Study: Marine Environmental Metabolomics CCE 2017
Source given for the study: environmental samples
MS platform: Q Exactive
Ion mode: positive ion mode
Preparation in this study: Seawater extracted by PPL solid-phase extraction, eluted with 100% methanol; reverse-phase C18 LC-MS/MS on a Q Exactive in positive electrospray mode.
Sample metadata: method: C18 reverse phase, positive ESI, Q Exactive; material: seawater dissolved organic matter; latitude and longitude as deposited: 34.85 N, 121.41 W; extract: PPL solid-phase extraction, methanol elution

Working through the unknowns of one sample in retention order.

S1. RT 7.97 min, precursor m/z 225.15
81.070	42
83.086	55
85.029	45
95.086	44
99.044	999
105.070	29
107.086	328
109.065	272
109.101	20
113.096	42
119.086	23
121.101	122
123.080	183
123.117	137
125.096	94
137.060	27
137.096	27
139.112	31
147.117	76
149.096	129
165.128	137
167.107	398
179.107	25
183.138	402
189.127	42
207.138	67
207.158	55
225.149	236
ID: By mass alone: 165.128 C11H17O+, 123.080 C8H11O+, 109.065 C7H9O+, 107.086 C8H11+, 99.044 C5H7O2+.

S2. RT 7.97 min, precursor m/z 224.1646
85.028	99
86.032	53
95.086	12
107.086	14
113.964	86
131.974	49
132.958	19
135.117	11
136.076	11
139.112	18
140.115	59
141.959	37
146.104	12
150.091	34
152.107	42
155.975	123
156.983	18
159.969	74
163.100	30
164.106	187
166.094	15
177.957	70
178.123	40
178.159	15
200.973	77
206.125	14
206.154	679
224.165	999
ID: By mass alone: 152.107 C9H14NO+, 150.091 C9H12NO+, 85.028 C4H5O2+.

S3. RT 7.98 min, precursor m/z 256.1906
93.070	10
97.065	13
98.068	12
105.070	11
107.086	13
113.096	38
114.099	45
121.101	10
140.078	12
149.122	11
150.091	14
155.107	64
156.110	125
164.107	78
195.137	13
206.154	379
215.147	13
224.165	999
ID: By mass alone: 155.107 C9H15O2+.

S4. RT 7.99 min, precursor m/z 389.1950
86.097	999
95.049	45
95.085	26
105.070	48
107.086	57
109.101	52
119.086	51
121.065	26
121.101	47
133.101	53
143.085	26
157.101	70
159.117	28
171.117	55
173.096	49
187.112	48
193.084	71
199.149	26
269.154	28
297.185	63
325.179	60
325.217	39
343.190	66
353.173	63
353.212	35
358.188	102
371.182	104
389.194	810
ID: By mass alone: 171.117 C13H15+, 119.086 C9H11+, 109.101 C8H13+, 107.086 C8H11+, 86.097 C5H12N+.

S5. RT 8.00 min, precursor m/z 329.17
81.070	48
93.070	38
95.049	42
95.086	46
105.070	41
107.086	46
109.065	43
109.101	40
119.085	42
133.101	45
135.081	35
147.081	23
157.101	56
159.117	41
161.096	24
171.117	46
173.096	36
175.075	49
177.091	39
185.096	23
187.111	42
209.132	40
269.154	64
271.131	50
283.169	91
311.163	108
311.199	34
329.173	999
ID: By mass alone: 171.117 C13H15+, 109.065 C7H9O+, 107.086 C8H11+, 95.086 C7H11+, 81.070 C6H9+.

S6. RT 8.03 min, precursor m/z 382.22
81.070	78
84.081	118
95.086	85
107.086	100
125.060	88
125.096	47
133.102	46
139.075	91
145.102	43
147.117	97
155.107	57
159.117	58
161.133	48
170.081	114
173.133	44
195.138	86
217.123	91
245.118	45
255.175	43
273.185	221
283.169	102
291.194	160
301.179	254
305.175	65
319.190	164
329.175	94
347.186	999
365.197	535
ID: By mass alone: 170.081 C8H12NO3+, 147.117 C11H15+, 125.060 C7H9O2+, 107.086 C8H11+, 84.081 C5H10N+.

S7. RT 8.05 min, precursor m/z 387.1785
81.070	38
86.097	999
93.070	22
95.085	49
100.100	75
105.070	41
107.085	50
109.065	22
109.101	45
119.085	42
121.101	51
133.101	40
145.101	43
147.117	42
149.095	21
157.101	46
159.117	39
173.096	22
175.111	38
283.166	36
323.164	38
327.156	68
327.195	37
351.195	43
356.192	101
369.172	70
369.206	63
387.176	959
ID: By mass alone: 121.101 C9H13+, 107.085 C8H11+, 86.097 C5H12N+.

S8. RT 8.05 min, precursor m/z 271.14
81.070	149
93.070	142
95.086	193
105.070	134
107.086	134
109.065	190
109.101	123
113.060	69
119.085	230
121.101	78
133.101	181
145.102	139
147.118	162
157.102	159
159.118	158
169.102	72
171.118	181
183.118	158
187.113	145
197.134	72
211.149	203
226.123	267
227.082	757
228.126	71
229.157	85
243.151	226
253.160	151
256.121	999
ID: By mass alone: 119.085 C9H11+, 109.065 C7H9O+, 105.070 C8H9+, 95.086 C7H11+, 93.070 C7H9+.

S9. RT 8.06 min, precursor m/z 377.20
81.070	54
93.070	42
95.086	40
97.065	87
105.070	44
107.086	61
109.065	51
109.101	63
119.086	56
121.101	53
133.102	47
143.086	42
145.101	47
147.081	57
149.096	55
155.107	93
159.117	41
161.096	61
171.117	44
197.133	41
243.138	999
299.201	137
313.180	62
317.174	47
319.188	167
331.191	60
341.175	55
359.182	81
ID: By mass alone: 155.107 C9H15O2+, 119.086 C9H11+, 109.101 C8H13+, 107.086 C8H11+, 97.065 C6H9O+.

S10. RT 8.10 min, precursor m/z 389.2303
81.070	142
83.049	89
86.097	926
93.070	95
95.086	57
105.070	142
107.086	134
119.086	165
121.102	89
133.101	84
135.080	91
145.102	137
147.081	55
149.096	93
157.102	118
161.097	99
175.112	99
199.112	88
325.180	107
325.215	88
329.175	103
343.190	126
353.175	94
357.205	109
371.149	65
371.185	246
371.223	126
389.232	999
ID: By mass alone: 119.086 C9H11+, 107.086 C8H11+, 105.070 C8H9+, 86.097 C5H12N+, 81.070 C6H9+.

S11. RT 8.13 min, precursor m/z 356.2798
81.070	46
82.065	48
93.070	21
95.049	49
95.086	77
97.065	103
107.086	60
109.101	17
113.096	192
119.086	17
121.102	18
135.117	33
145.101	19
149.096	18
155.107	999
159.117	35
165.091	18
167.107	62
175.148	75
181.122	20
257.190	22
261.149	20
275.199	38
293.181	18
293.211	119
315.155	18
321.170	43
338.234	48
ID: By mass alone: 155.107 C9H15O2+, 113.096 C7H13O+, 107.086 C8H11+, 97.065 C6H9O+, 95.086 C7H11+.

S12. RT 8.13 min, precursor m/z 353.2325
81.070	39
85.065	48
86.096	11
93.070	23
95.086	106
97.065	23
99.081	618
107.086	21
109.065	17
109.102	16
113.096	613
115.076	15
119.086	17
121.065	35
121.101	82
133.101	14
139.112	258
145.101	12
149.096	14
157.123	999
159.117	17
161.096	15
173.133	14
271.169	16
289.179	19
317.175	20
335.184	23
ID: By mass alone: 157.123 C9H17O2+, 139.112 C9H15O+, 113.096 C7H13O+, 99.081 C6H11O+, 95.086 C7H11+.

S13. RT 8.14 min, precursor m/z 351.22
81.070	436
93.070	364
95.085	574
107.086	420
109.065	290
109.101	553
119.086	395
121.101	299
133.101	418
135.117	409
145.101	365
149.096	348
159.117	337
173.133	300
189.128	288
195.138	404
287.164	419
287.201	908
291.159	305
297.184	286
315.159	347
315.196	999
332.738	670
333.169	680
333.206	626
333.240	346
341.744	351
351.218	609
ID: By mass alone: 135.117 C10H15+, 109.101 C8H13+, 107.086 C8H11+, 95.085 C7H11+, 81.070 C6H9+.

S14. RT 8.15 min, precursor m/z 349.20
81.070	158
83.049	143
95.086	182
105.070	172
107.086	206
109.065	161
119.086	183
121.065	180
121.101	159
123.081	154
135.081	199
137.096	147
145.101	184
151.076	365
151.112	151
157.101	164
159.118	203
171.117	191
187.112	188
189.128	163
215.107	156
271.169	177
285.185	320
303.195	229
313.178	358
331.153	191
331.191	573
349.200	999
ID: By mass alone: 171.117 C13H15+, 151.076 C9H11O2+, 135.081 C9H11O+, 119.086 C9H11+, 107.086 C8H11+.

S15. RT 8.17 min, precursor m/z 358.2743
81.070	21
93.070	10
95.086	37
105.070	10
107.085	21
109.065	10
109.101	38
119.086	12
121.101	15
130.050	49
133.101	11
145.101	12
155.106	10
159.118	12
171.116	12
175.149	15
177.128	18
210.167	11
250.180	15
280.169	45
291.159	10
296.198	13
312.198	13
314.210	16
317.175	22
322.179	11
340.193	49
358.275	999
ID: By mass alone: 130.050 C5H8NO3+, 109.101 C8H13+, 107.085 C8H11+, 95.086 C7H11+, 81.070 C6H9+.
